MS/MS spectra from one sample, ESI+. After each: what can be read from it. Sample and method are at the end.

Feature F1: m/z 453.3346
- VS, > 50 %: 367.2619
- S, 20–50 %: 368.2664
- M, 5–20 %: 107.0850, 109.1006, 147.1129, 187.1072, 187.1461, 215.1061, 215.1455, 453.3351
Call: Ion formula probably C30H45O3+. A better scan would help confirm this. Confidence 0.81. Eluted at 7.8 min.
Peak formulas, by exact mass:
  453.3351: C30H45O3+ (precursor)
  367.2619: C25H35O2+ (loss of C5H10O)
  215.1061: C14H15O2+
  109.1006: C8H13+
  107.0850: C8H11+

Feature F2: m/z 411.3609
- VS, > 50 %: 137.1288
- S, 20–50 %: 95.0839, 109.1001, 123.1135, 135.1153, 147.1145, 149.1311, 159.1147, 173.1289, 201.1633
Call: The ion is C29H47O+. A better scan would help confirm this. Some main peaks are unassigned, so the spectrum may be mixed. Eluted at 7.8 min.

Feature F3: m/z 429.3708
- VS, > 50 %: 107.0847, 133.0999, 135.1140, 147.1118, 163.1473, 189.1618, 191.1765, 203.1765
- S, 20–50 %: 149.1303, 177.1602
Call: Ion formula probably C29H49O2+. Some main peaks are unassigned, so the spectrum may be mixed. Eluted at 7.8 min.

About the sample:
Source: Atta texana
MS platform: maXis
Study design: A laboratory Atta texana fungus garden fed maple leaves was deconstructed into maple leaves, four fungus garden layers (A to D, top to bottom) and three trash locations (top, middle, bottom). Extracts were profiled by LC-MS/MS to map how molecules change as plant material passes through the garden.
Sample metadata: method: C18 reversed phase LC, maXis Q-TOF, ESI positive; extract: dichloromethane-methanol (2:1); material: fungus garden; setting: fungus garden layer D
Data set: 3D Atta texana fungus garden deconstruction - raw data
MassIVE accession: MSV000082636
